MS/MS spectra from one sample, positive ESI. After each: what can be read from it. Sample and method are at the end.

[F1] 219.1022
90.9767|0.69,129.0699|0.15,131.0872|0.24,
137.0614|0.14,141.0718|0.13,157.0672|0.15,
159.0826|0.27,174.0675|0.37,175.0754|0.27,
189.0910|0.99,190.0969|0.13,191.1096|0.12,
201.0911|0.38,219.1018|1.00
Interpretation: The ion is C13H15O3+. tR 182 s.

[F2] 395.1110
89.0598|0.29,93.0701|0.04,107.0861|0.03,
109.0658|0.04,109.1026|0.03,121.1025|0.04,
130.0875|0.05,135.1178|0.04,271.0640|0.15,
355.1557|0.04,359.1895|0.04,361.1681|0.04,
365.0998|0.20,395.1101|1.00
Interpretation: Tentative composition C20H20NaO7+. tR 182 s.
Peaks: 395.1101 = C20H20NaO7+ precursor; 365.0998 = C19H18NaO6+ (loss of CH2O); 135.1178 = C10H15+; 109.0658 = C7H9O+; 107.0861 = C8H11+; 93.0701 = C7H9+; 89.0598 = C4H9O2+

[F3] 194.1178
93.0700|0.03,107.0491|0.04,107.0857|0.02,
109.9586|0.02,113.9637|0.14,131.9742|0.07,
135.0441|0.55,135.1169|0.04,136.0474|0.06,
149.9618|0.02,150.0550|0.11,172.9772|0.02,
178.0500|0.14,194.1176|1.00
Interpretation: Ion C11H16NO2+, likely [M+H]+ of C11H15NO2; structure open. tR 183 s.
Peaks: 194.1176 = C11H16NO2+ precursor; 150.0550 = C8H8NO2+ (loss of C3H8); 135.1169 = C10H15+ (loss of CHNO2); 135.0441 = C8H7O2+ (loss of C3H9N); 107.0491 = C7H7O+ (loss of C4H9NO); 93.0700 = C7H9+ (loss of C4H7NO2)

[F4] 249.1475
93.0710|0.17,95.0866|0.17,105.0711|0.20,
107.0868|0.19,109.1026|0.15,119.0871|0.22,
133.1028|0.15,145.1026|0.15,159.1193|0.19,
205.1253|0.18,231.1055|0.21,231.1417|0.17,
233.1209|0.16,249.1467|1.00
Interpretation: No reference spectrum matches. Formula: undetermined. tR 183 s.

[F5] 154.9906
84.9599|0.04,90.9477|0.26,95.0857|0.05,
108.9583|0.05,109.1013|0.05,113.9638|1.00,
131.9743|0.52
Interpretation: Likely iron adduct ion: FeC4H7N2O+. tR 184 s.

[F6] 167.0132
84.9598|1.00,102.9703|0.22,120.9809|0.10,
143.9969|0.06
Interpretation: Likely inorganic or metal-containing ion. tR 184 s.

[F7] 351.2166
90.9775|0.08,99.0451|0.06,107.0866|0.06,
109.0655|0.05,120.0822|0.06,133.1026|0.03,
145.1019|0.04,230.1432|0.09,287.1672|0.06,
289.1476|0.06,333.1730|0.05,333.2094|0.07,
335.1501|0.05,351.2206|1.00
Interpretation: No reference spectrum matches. Formula: undetermined. Low-mass fragments fit 145.1019 C11H13+, 109.0655 C7H9O+, 99.0451 C5H7O2+. tR 185 s.

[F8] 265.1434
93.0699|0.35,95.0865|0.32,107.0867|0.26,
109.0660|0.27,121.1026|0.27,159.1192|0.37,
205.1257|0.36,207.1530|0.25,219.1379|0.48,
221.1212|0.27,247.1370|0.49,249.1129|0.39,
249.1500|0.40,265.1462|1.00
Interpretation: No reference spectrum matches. Formula: undetermined. Neutral losses: CH2O2 to 219.1379. Low-mass fragments fit 95.0865 C7H11+, 93.0699 C7H9+. tR 186 s.

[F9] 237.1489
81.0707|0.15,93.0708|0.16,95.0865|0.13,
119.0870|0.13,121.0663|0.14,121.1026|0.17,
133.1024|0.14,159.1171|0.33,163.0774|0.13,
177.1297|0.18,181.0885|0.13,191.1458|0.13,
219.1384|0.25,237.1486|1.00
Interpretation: The ion is C14H21O3+. A better scan would help confirm this. tR 186 s.

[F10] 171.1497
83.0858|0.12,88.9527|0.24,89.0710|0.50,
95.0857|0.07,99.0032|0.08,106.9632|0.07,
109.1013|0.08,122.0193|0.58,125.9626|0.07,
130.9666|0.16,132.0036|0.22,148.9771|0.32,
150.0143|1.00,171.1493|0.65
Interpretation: Tentative composition C9H19N2O+. This spectrum alone may not be enough to confirm it. Some main peaks are unassigned, so the spectrum may be mixed. tR 186 s.

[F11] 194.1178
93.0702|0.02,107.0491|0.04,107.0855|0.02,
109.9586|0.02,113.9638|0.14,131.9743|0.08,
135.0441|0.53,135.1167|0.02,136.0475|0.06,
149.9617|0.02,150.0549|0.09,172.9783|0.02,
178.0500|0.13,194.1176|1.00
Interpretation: Ion C11H16NO2+, likely [M+H]+ of C11H15NO2; structure open. tR 189 s.
Peaks: 194.1176 = C11H16NO2+ precursor; 150.0549 = C8H8NO2+ (loss of C3H8); 135.1167 = C10H15+ (loss of CHNO2); 135.0441 = C8H7O2+ (loss of C3H9N); 107.0491 = C7H7O+ (loss of C4H9NO); 93.0702 = C7H9+ (loss of C4H7NO2)

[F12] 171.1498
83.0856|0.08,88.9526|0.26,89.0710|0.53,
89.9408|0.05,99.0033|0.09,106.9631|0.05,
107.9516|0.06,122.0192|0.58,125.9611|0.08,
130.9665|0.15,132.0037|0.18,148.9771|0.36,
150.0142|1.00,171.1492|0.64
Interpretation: Tentative composition C9H19N2O+. This spectrum alone may not be enough to confirm it. Some main peaks are unassigned, so the spectrum may be mixed. tR 192 s.

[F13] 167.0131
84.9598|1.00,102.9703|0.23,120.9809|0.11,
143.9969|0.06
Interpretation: Likely calcium adduct ion: CaC5H7N2O2+. tR 193 s.

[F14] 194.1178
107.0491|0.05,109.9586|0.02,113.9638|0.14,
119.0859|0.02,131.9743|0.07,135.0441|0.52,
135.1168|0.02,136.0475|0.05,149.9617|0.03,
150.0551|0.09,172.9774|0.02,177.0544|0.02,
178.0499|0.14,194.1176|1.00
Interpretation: Ion C11H16NO2+, likely [M+H]+ of C11H15NO2; structure open. tR 195 s.
Peaks: 194.1176 = C11H16NO2+ precursor; 150.0551 = C8H8NO2+ (loss of C3H8); 135.1168 = C10H15+ (loss of CHNO2); 135.0441 = C8H7O2+ (loss of C3H9N); 107.0491 = C7H7O+ (loss of C4H9NO)

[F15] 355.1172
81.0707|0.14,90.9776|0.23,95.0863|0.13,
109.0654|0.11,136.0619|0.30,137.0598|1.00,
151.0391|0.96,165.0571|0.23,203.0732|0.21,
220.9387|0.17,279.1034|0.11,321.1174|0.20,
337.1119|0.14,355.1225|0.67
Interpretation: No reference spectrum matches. Formula: undetermined. Low-mass fragments fit 109.0654 C7H9O+, 95.0863 C7H11+, 81.0707 C6H9+. tR 195 s.

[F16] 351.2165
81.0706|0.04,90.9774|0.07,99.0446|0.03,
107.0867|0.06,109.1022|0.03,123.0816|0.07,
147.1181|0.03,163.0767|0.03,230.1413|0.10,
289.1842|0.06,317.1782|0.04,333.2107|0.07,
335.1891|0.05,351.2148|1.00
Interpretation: Tentative composition C20H31O5+. tR 197 s.

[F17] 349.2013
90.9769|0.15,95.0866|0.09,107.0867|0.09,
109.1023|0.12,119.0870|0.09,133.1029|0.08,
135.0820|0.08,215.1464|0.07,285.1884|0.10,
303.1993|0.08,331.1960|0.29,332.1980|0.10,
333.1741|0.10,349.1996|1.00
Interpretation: The ion is C20H29O5+. tR 198 s.

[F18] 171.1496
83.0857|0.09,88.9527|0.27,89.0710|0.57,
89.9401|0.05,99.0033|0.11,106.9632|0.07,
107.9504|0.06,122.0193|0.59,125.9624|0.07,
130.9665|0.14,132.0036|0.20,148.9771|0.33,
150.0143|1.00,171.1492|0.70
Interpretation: Tentative composition C9H19N2O+. This spectrum alone may not be enough to confirm it. Some main peaks are unassigned, so the spectrum may be mixed. tR 199 s.

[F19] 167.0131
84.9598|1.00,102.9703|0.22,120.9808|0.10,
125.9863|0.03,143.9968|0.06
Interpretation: Likely inorganic or metal-containing ion. tR 199 s.

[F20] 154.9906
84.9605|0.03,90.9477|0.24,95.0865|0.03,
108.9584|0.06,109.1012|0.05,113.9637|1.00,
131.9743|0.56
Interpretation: Likely iron adduct ion: FeC4H7N2O+. tR 199 s.

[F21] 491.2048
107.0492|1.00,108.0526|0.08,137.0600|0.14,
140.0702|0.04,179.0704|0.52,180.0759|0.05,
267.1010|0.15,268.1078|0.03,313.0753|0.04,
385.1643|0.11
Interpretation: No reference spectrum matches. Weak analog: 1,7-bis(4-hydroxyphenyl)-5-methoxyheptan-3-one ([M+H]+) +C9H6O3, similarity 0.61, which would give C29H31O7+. Formula: undetermined. tR 199 s.

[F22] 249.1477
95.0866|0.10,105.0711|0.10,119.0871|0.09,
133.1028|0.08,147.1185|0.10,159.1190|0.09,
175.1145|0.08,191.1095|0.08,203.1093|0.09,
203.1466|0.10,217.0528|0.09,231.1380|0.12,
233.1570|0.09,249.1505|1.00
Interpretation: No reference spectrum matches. Formula: undetermined. Neutral losses: H2O to 231.1380. tR 200 s.

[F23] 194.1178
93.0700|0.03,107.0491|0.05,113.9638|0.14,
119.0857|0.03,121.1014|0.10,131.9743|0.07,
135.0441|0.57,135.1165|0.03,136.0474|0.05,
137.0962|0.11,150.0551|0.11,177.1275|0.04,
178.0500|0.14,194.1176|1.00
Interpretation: Ion C11H16NO2+, likely [M+H]+ of C11H15NO2; structure open. tR 201 s.
Peaks: 194.1176 = C11H16NO2+ precursor; 150.0551 = C8H8NO2+ (loss of C3H8); 137.0962 = C9H13O+ (loss of C2H3NO); 135.1165 = C10H15+ (loss of CHNO2); 135.0441 = C8H7O2+ (loss of C3H9N); 121.1014 = C9H13+ (loss of C2H3NO2); 119.0857 = C9H11+ (loss of C2H5NO2); 107.0491 = C7H7O+ (loss of C4H9NO); 93.0700 = C7H9+ (loss of C4H7NO2)

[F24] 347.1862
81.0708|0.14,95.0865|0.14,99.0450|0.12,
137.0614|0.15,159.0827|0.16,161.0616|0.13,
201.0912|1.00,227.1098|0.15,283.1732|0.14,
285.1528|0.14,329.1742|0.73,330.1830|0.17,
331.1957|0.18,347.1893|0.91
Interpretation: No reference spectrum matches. Formula: undetermined. Neutral losses: H2O to 329.1742. Low-mass fragments fit 99.0450 C5H7O2+, 95.0865 C7H11+, 81.0708 C6H9+. tR 202 s.

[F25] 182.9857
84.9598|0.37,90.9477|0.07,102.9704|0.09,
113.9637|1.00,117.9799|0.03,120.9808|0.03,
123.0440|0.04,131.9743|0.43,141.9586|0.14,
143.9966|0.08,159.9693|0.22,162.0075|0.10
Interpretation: Likely inorganic or metal-containing ion. tR 202 s.

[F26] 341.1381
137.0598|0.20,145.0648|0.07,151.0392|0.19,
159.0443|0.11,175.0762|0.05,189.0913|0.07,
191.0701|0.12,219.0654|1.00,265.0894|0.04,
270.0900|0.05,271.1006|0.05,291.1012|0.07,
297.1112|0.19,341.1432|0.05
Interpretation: Ion C20H21O5+, likely [M+H]+ of C20H20O5; structure open. tR 204 s.
Peaks: 297.1112 = C18H17O4+ (loss of C2H4O); 291.1012 = C19H15O3+ (loss of CH6O2); 219.0654 = C12H11O4+ (loss of C8H10O); 191.0701 = C11H11O3+ (loss of C9H10O2); 189.0913 = C12H13O2+ (loss of C8H8O3); 175.0762 = C11H11O2+ (loss of C9H10O3); 159.0443 = C10H7O2+ (loss of C10H14O3); 151.0392 = C8H7O3+ (loss of C12H14O2); 145.0648 = C10H9O+ (loss of C10H12O4); 137.0598 = C8H9O2+

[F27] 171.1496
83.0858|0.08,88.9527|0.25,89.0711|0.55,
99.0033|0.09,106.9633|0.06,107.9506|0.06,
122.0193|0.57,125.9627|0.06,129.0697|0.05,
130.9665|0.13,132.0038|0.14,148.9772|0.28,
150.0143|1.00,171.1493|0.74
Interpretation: Tentative composition C9H19N2O+. This spectrum alone may not be enough to confirm it. Some main peaks are unassigned, so the spectrum may be mixed. tR 205 s.

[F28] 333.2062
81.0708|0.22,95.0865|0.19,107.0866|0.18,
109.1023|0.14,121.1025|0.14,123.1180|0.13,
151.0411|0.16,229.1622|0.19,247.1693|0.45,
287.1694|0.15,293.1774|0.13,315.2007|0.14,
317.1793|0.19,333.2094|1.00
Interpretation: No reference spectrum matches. Formula: undetermined. Low-mass fragments fit 95.0865 C7H11+, 81.0708 C6H9+. tR 207 s.

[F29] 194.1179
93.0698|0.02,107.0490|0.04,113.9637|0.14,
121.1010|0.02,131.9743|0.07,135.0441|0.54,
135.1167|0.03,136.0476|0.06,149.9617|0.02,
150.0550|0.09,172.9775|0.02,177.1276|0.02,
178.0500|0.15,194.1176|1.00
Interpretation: Ion C11H16NO2+, likely [M+H]+ of C11H15NO2; structure open. tR 207 s.
Peaks: 194.1176 = C11H16NO2+ precursor; 150.0550 = C8H8NO2+ (loss of C3H8); 135.1167 = C10H15+ (loss of CHNO2); 135.0441 = C8H7O2+ (loss of C3H9N); 107.0490 = C7H7O+ (loss of C4H9NO)

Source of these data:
Organism: Zea mays with Bacillus subtilis
Instrument: Q-Exactive
Preparation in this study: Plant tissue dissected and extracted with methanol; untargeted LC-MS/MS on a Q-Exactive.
Run details: treatment: Bacillus subtilis inoculation; material: corn plant tissue; extract: methanol
Title: Corn-Bacillus Interaction V
Keywords: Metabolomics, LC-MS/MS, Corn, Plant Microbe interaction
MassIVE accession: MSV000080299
